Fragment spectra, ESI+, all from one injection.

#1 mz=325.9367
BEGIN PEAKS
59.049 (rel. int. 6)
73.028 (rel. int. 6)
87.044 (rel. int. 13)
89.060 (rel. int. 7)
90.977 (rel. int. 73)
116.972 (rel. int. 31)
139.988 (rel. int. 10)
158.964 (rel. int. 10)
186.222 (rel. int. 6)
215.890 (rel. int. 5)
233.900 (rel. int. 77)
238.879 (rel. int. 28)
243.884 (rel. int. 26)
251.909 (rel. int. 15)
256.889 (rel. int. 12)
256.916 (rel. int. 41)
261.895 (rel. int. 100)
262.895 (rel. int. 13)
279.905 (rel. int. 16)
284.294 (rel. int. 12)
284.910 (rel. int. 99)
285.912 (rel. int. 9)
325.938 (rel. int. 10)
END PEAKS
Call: Likely inorganic or metal-containing ion. Retention 688 s.

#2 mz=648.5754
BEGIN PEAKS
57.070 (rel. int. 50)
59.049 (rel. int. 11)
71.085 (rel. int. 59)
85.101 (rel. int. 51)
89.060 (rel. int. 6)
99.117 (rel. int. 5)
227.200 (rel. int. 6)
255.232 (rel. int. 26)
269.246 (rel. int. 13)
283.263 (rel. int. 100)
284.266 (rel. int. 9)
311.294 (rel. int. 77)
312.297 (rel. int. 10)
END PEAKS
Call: Small ions: 89.060 C4H9O2+, 85.101 C6H13+, 71.085 C5H11+, 59.049 C3H7O+, 57.070 C4H9+. Tentative formulas, best first: C37H78NO7+ (82% of fragment height). Retention 685 s.

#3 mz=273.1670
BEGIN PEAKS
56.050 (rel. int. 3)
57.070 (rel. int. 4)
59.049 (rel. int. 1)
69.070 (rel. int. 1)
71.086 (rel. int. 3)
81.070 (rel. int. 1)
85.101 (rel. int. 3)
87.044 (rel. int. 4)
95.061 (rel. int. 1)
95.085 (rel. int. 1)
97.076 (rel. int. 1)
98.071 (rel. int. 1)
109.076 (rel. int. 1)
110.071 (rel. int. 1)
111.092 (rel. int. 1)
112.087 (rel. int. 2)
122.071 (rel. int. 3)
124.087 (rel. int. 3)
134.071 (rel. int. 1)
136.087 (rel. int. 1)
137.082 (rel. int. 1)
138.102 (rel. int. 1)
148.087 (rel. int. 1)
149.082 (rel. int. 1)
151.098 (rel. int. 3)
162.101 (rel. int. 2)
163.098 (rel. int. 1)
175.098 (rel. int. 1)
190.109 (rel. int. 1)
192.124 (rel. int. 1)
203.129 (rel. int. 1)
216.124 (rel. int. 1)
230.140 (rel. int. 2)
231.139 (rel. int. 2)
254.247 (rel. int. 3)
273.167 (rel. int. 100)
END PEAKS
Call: Small ions: 163.098 C8H11N4+, 151.098 C7H11N4+, 149.082 C7H9N4+, 148.087 C8H10N3+, 138.102 C7H12N3+, 137.082 C6H9N4+, 136.087 C7H10N3+, 134.071 C7H8N3+, 124.087 C6H10N3+, 122.071 C6H8N3+, 112.087 C5H10N3+, 111.092 C6H11N2+, 110.071 C5H8N3+, 109.076 C6H9N2+, 98.071 C4H8N3+, 97.076 C5H9N2+, 95.085 C7H11+, 95.061 C5H7N2+, 85.101 C6H13+, 81.070 C6H9+, 71.086 C5H11+, 69.070 C5H9+, 59.049 C3H7O+, 57.070 C4H9+, 56.050 C3H6N+. Often a marker: 110.071 (histidine immonium); isomers are possible. Retention 691 s.

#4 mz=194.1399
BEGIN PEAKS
56.050 (rel. int. 14) C3H6N+
58.065 (rel. int. 10) C3H8N+
59.061 (rel. int. 21) C2H7N2+
70.065 (rel. int. 17) C4H8N+
83.060 (rel. int. 25) C4H7N2+
85.076 (rel. int. 20) C4H9N2+
89.060 (rel. int. 49)
95.060 (rel. int. 18) C5H7N2+ (C4H9N3 lost)
96.081 (rel. int. 16) C6H10N+ (C3H6N4 lost)
97.076 (rel. int. 19) C5H9N2+ (C4H7N3 lost)
98.071 (rel. int. 11) C4H8N3+ (C5H8N2 lost)
109.076 (rel. int. 23) C6H9N2+ (C3H7N3 lost)
110.071 (rel. int. 34) C5H8N3+ (C4H8N2 lost)
111.044 (rel. int. 28)
111.092 (rel. int. 43) C6H11N2+ (C3H5N3 lost)
112.087 (rel. int. 39) C5H10N3+ (C4H6N2 lost)
122.071 (rel. int. 12) C6H8N3+ (C3H8N2 lost)
123.092 (rel. int. 10) C7H11N2+ (C2H5N3 lost)
124.087 (rel. int. 16) C6H10N3+ (C3H6N2 lost)
125.060 (rel. int. 42)
133.086 (rel. int. 15)
135.044 (rel. int. 10)
135.092 (rel. int. 10) C8H11N2+ (CH5N3 lost)
136.087 (rel. int. 83) C7H10N3+ (C2H6N2 lost)
138.102 (rel. int. 10) C7H12N3+ (C2H4N2 lost)
149.082 (rel. int. 15) C7H9N4+ (C2H7N lost)
150.102 (rel. int. 21) C8H12N3+ (CH4N2 lost)
151.097 (rel. int. 36) C7H11N4+ (C2H5N lost)
152.082 (rel. int. 13)
152.118 (rel. int. 31) C8H14N3+ (CH2N2 lost)
153.054 (rel. int. 100)
153.077 (rel. int. 10)
153.113 (rel. int. 46) C7H13N4+ (C2H3N lost)
176.118 (rel. int. 10)
177.113 (rel. int. 51)
194.140 (rel. int. 63) C9H16N5+ precursor
END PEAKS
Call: Tentative composition C9H16N5+. Retention 689 s.

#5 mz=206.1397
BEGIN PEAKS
56.050 (rel. int. 17) C3H6N+
58.065 (rel. int. 15) C3H8N+
59.061 (rel. int. 14) C2H7N2+
73.065 (rel. int. 29)
81.045 (rel. int. 12) C4H5N2+
83.060 (rel. int. 17) C4H7N2+
95.060 (rel. int. 22) C5H7N2+
97.076 (rel. int. 20) C5H9N2+
98.071 (rel. int. 16) C4H8N3+
109.076 (rel. int. 19) C6H9N2+ (C4H7N3 lost)
110.071 (rel. int. 18) C5H8N3+ (C5H8N2 lost)
111.091 (rel. int. 15) C6H11N2+ (C4H5N3 lost)
112.087 (rel. int. 28) C5H10N3+ (C5H6N2 lost)
115.964 (rel. int. 16)
116.053 (rel. int. 24)
122.071 (rel. int. 27) C6H8N3+ (C4H8N2 lost)
123.067 (rel. int. 14) C5H7N4+ (C5H9N lost)
123.091 (rel. int. 17) C7H11N2+ (C3H5N3 lost)
124.087 (rel. int. 31) C6H10N3+ (C4H6N2 lost)
136.087 (rel. int. 14) C7H10N3+ (C3H6N2 lost)
137.060 (rel. int. 14)
137.082 (rel. int. 50) C6H9N4+ (C4H7N lost)
138.102 (rel. int. 13) C7H12N3+ (C3H4N2 lost)
148.087 (rel. int. 40) C8H10N3+ (C2H6N2 lost)
150.102 (rel. int. 12) C8H12N3+ (C2H4N2 lost)
161.082 (rel. int. 14) C8H9N4+ (C2H7N lost)
163.097 (rel. int. 31) C8H11N4+ (C2H5N lost)
164.093 (rel. int. 27) C7H10N5+ (C3H6 lost)
164.117 (rel. int. 21)
165.055 (rel. int. 12)
165.077 (rel. int. 32)
165.113 (rel. int. 66) C8H13N4+ (C2H3N lost)
179.093 (rel. int. 31)
189.114 (rel. int. 39) C10H13N4+ (NH3 lost)
191.143 (rel. int. 21)
206.140 (rel. int. 100) C10H16N5+ precursor
END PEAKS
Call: Tentative composition C10H16N5+. Retention 688 s.

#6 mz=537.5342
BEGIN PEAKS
281.295 (rel. int. 31) C18H37N2+
282.278 (rel. int. 100) C18H36NO+
283.283 (rel. int. 10)
299.305 (rel. int. 24) C18H39N2O+
END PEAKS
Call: [M+H]+ of C34H68N2O2; probably N-[2-(hexadecanoylamino)ethyl]hexadecanamide, CCCCCCCCCCCCCCCC(=O)NCCNC(=O)CCCCCCCCCCCCCCC or a near isomer. Retention 689 s.
Candidates for C34H68N2O2 [M+H]+, with the chance of each: N-[2-(hexadecanoylamino)ethyl]hexadecanamide, CCCCCCCCCCCCCCCC(=O)NCCNC(=O)CCCCCCCCCCCCCCC (72%) | 2-hexyl-N-[2-(2-hexyldecanoylamino)ethyl]decanamide, CCCCCCCCC(CCCCCC)C(=O)NCCNC(=O)C(CCCCCC)CCCCCCCC (4%) | none of these (24%)

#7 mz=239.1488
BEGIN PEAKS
73.028 (rel. int. 13) C3H5O2+
81.070 (rel. int. 7) C6H9+
87.044 (rel. int. 6) C4H7O2+
89.060 (rel. int. 100) C4H9O2+
91.054 (rel. int. 11) C7H7+
95.049 (rel. int. 7) C6H7O+
95.086 (rel. int. 9) C7H11+
109.101 (rel. int. 6) C8H13+
111.044 (rel. int. 7) C6H7O2+
130.086 (rel. int. 8)
130.159 (rel. int. 7)
133.086 (rel. int. 44)
151.097 (rel. int. 5) C6H15O4+ (C4H8O2 lost)
153.091 (rel. int. 7) C9H13O2+ (CH10O4 lost)
163.075 (rel. int. 7)
177.112 (rel. int. 7) C8H17O4+ (C2H6O2 lost)
195.123 (rel. int. 13) C8H19O5+ (C2H4O lost)
198.077 (rel. int. 17)
198.185 (rel. int. 6)
199.085 (rel. int. 7)
239.149 (rel. int. 9) C10H23O6+ precursor
END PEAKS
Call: [M+H]+ of C10H22O6, probably pentaethylene glycol, OCCOCCOCCOCCOCCO. Retention 684 s.
Candidates for C10H22O6 [M+H]+, with the chance of each: pentaethylene glycol, OCCOCCOCCOCCOCCO (75%) | none of these (25%)

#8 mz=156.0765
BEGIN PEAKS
56.050 (rel. int. 5) C3H6N+
58.065 (rel. int. 6) C3H8N+ (C3H2N2O2 lost)
59.061 (rel. int. 5) C2H7N2+ (C4H3NO2 lost)
69.045 (rel. int. 36) C3H5N2+ (C3H5NO2 lost)
70.065 (rel. int. 10) C4H8N+ (C2H2N2O2 lost)
72.081 (rel. int. 8) C4H10N+ (C2N2O2 lost)
73.076 (rel. int. 5) C3H9N2+ (C3HNO2 lost)
83.060 (rel. int. 5) C4H7N2+ (C2H3NO2 lost)
84.056 (rel. int. 7) C3H6N3+ (C3H4O2 lost)
85.039 (rel. int. 5) C3H5N2O+ (C3H5NO lost)
85.076 (rel. int. 8) C4H9N2+ (C2HNO2 lost)
86.060 (rel. int. 4) C4H8NO+ (C2H2N2O lost)
87.092 (rel. int. 5)
97.065 (rel. int. 6)
97.076 (rel. int. 16) C5H9N2+ (CHNO2 lost)
98.047 (rel. int. 53)
98.071 (rel. int. 4) C4H8N3+ (C2H2O2 lost)
98.096 (rel. int. 11)
109.076 (rel. int. 9)
110.071 (rel. int. 100) C5H8N3+ histidine immonium
111.092 (rel. int. 14)
112.087 (rel. int. 13) C5H10N3+ (CO2 lost)
113.107 (rel. int. 6)
114.066 (rel. int. 8) C4H8N3O+ (C2H2O lost)
114.091 (rel. int. 26)
114.102 (rel. int. 21)
115.050 (rel. int. 10) C4H7N2O2+ (C2H3N lost)
138.102 (rel. int. 14)
139.074 (rel. int. 49) C6H9N3O+•
139.122 (rel. int. 6)
156.076 (rel. int. 8) C6H10N3O2+ precursor
END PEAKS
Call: [M+H]+ of C6H9N3O2, probably histidine, NC(Cc1c[nH]cn1)C(=O)O. Retention 687 s.
Candidates for C6H9N3O2 [M+H]+, with the chance of each: histidine, NC(Cc1c[nH]cn1)C(=O)O (75%) | none of these (25%)

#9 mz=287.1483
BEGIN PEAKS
69.034 (rel. int. 6) C4H5O+
113.060 (rel. int. 100) C6H9O2+
287.146 (rel. int. 14) C14H23O6+ precursor
END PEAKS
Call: Tentatively C=C(C)C(=O)OCCOCCOCCOC(=O)C(=C)C or a related isomer (C14H22O6, [M+H]+). Retention 694 s.
Candidates for C14H22O6 [M+H]+, with the chance of each: C=C(C)C(=O)OCCOCCOCCOC(=O)C(=C)C (40%) | none of these (60%)

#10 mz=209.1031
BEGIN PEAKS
55.018 (rel. int. 12) C3H3O+
59.061 (rel. int. 11) C2H7N2+
81.070 (rel. int. 17) C6H9+
83.060 (rel. int. 13) C4H7N2+
85.076 (rel. int. 10) C4H9N2+
87.044 (rel. int. 10) C4H7O2+
93.070 (rel. int. 10) C7H9+
95.085 (rel. int. 16) C7H11+
97.076 (rel. int. 17) C5H9N2+
98.071 (rel. int. 15) C4H8N3+
107.085 (rel. int. 12)
109.028 (rel. int. 10) C6H5O2+
109.076 (rel. int. 11) C6H9N2+
110.071 (rel. int. 17) C5H8N3+ (C4H5NO2 lost)
111.091 (rel. int. 15) C6H11N2+ (C3H2N2O2 lost)
112.087 (rel. int. 14) C5H10N3+ (C4H3NO2 lost)
122.071 (rel. int. 26) C6H8N3+ (C3H5NO2 lost)
123.080 (rel. int. 17)
124.087 (rel. int. 12) C6H10N3+ (C3H3NO2 lost)
125.082 (rel. int. 10) C5H9N4+ (C4H4O2 lost)
136.087 (rel. int. 10) C7H10N3+ (C2H3NO2 lost)
138.103 (rel. int. 14) C7H12N3+ (C2HNO2 lost)
141.054 (rel. int. 39)
149.060 (rel. int. 10)
150.102 (rel. int. 29) C8H12N3+ (CHNO2 lost)
163.098 (rel. int. 52) C8H11N4+ (CH2O2 lost)
164.081 (rel. int. 17) C8H10N3O+ (CH3NO lost)
165.113 (rel. int. 12) C8H13N4+ (CO2 lost)
166.108 (rel. int. 14)
167.092 (rel. int. 13) C7H11N4O+ (C2H2O lost)
169.049 (rel. int. 100)
173.132 (rel. int. 13)
177.055 (rel. int. 16)
181.108 (rel. int. 11) C8H13N4O+ (CO lost)
191.128 (rel. int. 10)
209.103 (rel. int. 16) C9H13N4O2+ precursor
END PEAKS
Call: Tentative composition C9H13N4O2+. A better scan would help confirm this. Retention 694 s.

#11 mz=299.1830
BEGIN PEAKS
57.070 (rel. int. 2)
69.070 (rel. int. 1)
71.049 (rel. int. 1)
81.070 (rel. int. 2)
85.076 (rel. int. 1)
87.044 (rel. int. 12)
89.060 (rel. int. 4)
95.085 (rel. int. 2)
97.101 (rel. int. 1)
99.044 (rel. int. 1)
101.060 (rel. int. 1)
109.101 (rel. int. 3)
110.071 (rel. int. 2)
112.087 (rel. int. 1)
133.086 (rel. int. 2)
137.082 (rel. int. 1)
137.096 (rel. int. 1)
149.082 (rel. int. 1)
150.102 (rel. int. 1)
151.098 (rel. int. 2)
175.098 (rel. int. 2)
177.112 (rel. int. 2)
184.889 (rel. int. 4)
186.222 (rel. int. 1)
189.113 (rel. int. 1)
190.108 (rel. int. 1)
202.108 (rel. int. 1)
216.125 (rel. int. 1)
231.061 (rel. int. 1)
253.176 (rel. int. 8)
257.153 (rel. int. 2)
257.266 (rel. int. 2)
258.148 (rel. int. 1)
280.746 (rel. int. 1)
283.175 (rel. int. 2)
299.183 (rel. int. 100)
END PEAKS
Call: Small ions: 151.098 C7H11N4+, 150.102 C8H12N3+, 149.082 C7H9N4+, 137.082 C6H9N4+, 112.087 C5H10N3+, 110.071 C5H8N3+, 109.101 C8H13+, 101.060 C5H9O2+, 99.044 C5H7O2+, 97.101 C7H13+, 95.085 C7H11+, 89.060 C4H9O2+, 87.044 C4H7O2+, 85.076 C4H9N2+, 81.070 C6H9+, 71.049 C4H7O+, 69.070 C5H9+, 57.070 C4H9+. Often a marker: 89.060 (polyethylene glycol unit); isomers are possible. Tentative formulas, best first: C12H23N6O3+ (77% of fragment height). Retention 692 s.

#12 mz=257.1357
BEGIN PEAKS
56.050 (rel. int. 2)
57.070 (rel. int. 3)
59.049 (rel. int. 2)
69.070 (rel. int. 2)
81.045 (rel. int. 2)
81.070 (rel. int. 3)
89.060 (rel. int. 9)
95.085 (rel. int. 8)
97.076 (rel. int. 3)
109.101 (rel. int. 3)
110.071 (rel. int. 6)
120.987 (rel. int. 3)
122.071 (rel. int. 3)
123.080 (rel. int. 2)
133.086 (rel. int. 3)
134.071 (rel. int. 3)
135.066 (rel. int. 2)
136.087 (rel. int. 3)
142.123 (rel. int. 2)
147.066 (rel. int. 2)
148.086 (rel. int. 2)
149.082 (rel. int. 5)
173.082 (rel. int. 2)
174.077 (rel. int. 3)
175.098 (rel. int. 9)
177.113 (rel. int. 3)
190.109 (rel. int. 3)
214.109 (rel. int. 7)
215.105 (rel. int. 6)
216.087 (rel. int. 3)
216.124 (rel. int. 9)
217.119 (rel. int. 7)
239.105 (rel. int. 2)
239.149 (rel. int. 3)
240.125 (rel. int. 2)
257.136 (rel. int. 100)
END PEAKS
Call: Small ions: 149.082 C7H9N4+, 147.066 C7H7N4+, 136.087 C7H10N3+, 135.066 C6H7N4+, 134.071 C7H8N3+, 122.071 C6H8N3+, 110.071 C5H8N3+, 97.076 C5H9N2+, 95.085 C7H11+, 89.060 C4H9O2+, 81.070 C6H9+, 81.045 C4H5N2+, 69.070 C5H9+, 59.049 C3H7O+, 57.070 C4H9+, 56.050 C3H6N+. Often a marker: 110.071 (histidine immonium), 89.060 (polyethylene glycol unit); isomers are possible. Retention 686 s.

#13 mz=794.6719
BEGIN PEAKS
57.070 (rel. int. 81) C4H9+
59.049 (rel. int. 38) C3H7O+
71.086 (rel. int. 92) C5H11+
85.076 (rel. int. 9)
85.101 (rel. int. 70) C6H13+
89.060 (rel. int. 8)
99.117 (rel. int. 8) C7H15+
117.091 (rel. int. 8) C6H13O2+
199.206 (rel. int. 7) C13H27O+
227.200 (rel. int. 6) C14H27O2+
255.232 (rel. int. 28) C16H31O2+
269.247 (rel. int. 22) C17H33O2+
283.263 (rel. int. 100) C18H35O2+
284.266 (rel. int. 12)
297.279 (rel. int. 9) C19H37O2+
311.293 (rel. int. 10) C20H39O2+
794.661 (rel. int. 9)
END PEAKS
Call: Ion C44H92NO10+, likely [M+NH4]+ of C44H88O10; structure open. A better scan would help confirm this. Retention 692 s.
Candidates for C44H88O10 [M+NH4]+, with the chance of each: CCCCCCCCCCCCCCCC(=O)OCCOCCOCCOCCOCCOCCOCCOCCOCCCCCCCCCCCC (35%) | CCCCCCCCCCCCCCOCCOCCOCCOCCOCCOCCOCCOCCOC(=O)CCCCCCCCCCCCC (in silico) (3%) | none of these (62%)

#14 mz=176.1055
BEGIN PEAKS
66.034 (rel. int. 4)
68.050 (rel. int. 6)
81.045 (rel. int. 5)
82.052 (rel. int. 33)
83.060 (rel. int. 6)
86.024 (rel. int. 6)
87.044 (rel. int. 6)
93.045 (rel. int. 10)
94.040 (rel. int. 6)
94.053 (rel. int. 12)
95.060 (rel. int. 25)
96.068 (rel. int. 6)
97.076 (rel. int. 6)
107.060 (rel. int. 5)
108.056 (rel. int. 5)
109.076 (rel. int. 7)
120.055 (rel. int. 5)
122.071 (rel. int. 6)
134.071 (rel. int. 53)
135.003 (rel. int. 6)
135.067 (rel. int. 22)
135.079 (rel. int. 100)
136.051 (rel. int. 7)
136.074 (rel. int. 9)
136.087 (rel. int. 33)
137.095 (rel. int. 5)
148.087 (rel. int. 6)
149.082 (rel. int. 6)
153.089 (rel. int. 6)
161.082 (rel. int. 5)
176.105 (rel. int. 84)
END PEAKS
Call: Small ions: 149.082 C7H9N4+, 148.087 C8H10N3+, 136.087 C7H10N3+, 135.067 C6H7N4+, 134.071 C7H8N3+, 122.071 C6H8N3+, 109.076 C6H9N2+, 107.060 C6H7N2+, 68.050 C4H6N+. Retention 690 s.

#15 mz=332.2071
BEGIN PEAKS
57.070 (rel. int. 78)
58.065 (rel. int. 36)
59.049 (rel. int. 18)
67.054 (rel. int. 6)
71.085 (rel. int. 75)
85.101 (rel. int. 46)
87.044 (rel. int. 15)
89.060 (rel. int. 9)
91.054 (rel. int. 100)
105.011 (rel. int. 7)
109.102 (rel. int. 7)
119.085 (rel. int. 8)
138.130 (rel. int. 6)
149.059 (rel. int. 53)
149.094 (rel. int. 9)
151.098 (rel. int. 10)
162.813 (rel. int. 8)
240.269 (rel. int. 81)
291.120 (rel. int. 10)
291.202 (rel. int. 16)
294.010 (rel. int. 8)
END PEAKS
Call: Small ions: 151.098 C7H11N4+, 91.054 C7H7+, 89.060 C4H9O2+, 87.044 C4H7O2+, 85.101 C6H13+, 71.085 C5H11+, 67.054 C5H7+, 59.049 C3H7O+, 58.065 C3H8N+, 57.070 C4H9+. Often a marker: 91.054 (benzyl or tropylium); isomers are possible. Retention 695 s.

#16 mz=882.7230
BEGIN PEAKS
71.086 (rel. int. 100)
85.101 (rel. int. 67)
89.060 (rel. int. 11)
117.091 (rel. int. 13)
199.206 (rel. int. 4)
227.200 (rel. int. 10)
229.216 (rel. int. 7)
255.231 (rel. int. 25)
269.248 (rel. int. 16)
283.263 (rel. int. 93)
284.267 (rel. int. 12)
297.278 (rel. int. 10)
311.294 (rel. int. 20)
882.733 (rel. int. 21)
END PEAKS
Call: Small ions: 117.091 C6H13O2+, 89.060 C4H9O2+, 85.101 C6H13+, 71.086 C5H11+. Retention 685 s.

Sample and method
Source given for the study: built environment
Acquired on: Q Exactive
Sample metadata: extract: 50% ethanol; surface location: water_fountain; material: metal surface swab; method: C18 positive ESI Q Exactive Plus; setting: office building
Data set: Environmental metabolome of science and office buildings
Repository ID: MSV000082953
